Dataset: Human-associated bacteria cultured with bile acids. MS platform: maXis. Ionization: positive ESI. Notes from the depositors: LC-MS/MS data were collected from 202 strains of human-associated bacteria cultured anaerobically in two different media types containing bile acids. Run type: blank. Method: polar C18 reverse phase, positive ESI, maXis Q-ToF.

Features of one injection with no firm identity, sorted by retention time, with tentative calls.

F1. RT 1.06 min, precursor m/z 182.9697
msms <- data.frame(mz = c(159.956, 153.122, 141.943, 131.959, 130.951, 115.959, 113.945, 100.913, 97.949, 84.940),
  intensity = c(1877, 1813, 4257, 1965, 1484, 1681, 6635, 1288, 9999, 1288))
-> Likely inorganic or metal-containing ion. Confidence 0.65.

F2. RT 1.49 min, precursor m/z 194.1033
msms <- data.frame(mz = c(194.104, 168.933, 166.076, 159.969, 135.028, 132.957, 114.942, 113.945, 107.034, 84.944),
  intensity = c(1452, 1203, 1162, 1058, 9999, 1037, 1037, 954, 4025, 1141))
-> Ion formula probably C8H12N5O+. A better scan would help confirm this. Some main peaks are unassigned, so the spectrum may be mixed.

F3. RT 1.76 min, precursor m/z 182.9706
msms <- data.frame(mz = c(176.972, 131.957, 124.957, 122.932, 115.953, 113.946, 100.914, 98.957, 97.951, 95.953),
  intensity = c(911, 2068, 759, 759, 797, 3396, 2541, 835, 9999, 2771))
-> Likely inorganic or metal-containing ion. Confidence 0.65.

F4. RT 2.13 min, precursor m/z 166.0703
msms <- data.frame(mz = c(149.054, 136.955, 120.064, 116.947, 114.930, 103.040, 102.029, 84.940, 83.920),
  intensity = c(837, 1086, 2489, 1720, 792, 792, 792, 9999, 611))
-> Losses from the precursor: CH2O2 to 120.064. No formula scored well. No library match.

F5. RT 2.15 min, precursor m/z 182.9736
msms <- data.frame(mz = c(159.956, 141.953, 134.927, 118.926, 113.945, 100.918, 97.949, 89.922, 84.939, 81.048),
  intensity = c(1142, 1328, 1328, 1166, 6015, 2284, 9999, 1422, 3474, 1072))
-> Likely inorganic or metal-containing ion. Confidence 0.65.

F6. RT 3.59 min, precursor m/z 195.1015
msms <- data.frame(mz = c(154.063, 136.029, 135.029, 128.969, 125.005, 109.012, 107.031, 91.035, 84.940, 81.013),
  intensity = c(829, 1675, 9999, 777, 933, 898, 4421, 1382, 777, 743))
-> Ion formula probably C11H15O3+. A better scan would help confirm this. Some main peaks are unassigned, so the spectrum may be mixed.

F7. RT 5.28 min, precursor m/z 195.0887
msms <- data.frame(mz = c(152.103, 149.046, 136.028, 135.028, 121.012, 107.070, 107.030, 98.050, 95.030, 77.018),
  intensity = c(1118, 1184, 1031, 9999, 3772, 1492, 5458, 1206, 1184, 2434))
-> Losses from the precursor: C2H6O to 149.046. No formula scored well. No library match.

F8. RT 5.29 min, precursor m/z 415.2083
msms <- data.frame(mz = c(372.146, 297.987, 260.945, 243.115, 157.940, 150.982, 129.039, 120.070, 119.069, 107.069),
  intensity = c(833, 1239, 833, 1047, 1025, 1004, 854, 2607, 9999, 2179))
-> Ion formula probably C22H32NaO6+. A better scan would help confirm this. Confidence 0.71.
Annotated peaks: m/z 119.069 C5H11O3+

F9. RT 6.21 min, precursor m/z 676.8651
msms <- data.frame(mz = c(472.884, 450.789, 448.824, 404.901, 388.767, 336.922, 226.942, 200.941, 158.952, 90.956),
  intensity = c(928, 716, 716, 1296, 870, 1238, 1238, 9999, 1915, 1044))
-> Likely inorganic or metal-containing ion. Confidence 0.65.

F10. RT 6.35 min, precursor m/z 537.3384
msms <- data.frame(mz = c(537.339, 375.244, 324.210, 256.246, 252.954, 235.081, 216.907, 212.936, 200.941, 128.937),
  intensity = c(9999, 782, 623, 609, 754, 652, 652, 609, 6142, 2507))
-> Ion formula probably C28H50NaO8+. A better scan would help confirm this.

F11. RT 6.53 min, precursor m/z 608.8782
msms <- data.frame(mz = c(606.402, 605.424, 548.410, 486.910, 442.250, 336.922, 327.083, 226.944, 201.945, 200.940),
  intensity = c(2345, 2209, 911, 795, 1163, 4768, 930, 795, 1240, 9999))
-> Likely inorganic or metal-containing ion. A better scan would help confirm this. Confidence 0.76.

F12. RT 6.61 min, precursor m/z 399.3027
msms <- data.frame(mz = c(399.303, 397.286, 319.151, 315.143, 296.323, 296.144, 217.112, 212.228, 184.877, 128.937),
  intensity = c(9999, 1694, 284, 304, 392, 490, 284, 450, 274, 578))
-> Ion formula probably C25H39N2O2+. A better scan would help confirm this.

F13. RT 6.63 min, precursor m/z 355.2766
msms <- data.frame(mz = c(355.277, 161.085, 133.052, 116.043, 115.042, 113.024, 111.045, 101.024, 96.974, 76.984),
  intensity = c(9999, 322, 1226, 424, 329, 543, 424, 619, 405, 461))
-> No formula scored well. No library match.

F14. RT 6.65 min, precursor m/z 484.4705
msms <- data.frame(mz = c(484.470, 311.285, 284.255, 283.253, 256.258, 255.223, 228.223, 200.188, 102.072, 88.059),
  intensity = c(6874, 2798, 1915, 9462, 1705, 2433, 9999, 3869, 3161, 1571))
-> Ion formula probably C30H62NO3+. A better scan would help confirm this. Some main peaks are unassigned, so the spectrum may be mixed.

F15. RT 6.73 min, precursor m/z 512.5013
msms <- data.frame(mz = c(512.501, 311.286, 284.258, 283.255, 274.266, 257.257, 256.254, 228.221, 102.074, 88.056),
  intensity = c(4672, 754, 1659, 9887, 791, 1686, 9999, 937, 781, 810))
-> Ion formula probably C32H66NO3+. A better scan would help confirm this. Some main peaks are unassigned, so the spectrum may be mixed.

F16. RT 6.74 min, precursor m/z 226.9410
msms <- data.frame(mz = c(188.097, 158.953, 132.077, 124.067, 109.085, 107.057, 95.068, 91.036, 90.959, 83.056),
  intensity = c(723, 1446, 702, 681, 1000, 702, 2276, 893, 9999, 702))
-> Ion formula probably C8HCl2N2O2+. A better scan would help confirm this.

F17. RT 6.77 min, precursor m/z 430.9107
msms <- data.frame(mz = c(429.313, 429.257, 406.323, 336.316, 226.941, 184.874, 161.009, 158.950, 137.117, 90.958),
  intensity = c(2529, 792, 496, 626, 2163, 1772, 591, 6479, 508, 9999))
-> Likely inorganic or metal-containing ion. Confidence 0.80.

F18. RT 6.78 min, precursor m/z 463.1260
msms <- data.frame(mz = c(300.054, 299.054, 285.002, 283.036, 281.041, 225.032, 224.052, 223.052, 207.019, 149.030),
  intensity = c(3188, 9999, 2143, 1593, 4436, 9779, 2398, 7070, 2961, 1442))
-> Likely siloxane background ion. A better scan would help confirm this. Confidence 0.93.

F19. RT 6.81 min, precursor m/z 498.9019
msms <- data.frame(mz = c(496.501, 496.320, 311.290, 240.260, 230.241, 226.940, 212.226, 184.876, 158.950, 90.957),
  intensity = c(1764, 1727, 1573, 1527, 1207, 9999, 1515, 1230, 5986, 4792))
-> Likely inorganic or metal-containing ion. Confidence 0.80.

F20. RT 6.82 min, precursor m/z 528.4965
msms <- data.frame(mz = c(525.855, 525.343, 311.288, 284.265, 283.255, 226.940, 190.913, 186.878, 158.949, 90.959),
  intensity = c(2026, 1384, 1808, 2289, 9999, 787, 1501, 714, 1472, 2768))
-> Ion formula probably C32H66NO4+. A better scan would help confirm this. Some main peaks are unassigned, so the spectrum may be mixed.

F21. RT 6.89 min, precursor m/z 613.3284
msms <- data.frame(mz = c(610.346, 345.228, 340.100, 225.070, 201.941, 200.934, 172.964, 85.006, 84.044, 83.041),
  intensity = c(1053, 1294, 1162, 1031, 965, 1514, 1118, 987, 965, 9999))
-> Ion formula probably C34H37N12+. A better scan would help confirm this. Some main peaks are unassigned, so the spectrum may be mixed.

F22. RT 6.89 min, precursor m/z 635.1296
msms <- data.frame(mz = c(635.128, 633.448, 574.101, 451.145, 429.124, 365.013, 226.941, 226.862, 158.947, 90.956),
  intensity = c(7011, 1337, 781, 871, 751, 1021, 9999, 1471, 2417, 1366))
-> Likely inorganic or metal-containing ion. A better scan would help confirm this. Confidence 0.78.

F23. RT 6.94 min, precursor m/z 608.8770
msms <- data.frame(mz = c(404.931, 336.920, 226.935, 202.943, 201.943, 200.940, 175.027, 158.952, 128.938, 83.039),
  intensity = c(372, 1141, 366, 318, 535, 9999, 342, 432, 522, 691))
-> Reads as salt cluster ion (C7H9N2O18Na7K+). A better scan would help confirm this. Confidence 0.78.

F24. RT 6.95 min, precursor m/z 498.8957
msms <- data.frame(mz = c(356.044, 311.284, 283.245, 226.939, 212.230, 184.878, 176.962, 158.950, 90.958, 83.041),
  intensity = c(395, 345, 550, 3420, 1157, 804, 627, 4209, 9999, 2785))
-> Likely inorganic or metal-containing ion. Confidence 0.80.

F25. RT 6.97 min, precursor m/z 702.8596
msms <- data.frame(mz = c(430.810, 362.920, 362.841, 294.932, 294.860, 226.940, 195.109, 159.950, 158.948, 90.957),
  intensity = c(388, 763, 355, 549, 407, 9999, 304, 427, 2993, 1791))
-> Reads as salt cluster ion (C7H14O21P2Na9+). A better scan would help confirm this. Confidence 0.79.

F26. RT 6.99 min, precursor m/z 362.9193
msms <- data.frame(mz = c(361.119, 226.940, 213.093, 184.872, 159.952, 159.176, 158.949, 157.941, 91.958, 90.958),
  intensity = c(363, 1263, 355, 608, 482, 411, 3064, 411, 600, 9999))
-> Likely inorganic or metal-containing ion. A better scan would help confirm this. Confidence 0.62.

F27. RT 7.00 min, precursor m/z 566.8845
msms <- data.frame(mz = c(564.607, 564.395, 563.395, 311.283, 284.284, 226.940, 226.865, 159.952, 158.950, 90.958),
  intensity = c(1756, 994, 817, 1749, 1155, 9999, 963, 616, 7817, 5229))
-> Likely inorganic or metal-containing ion. Confidence 0.80.

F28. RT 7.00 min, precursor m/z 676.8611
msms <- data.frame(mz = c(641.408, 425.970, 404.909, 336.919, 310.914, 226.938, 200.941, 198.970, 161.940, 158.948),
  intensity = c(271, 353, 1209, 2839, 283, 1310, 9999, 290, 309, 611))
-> Likely inorganic or metal-containing ion. Confidence 0.65.

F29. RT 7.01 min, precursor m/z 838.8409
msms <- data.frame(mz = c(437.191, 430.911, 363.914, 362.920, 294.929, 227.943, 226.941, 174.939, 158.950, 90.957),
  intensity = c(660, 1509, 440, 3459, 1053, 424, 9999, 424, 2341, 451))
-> Reads as salt cluster ion (C12H8O20F6Na11+). A better scan would help confirm this. Confidence 0.87.
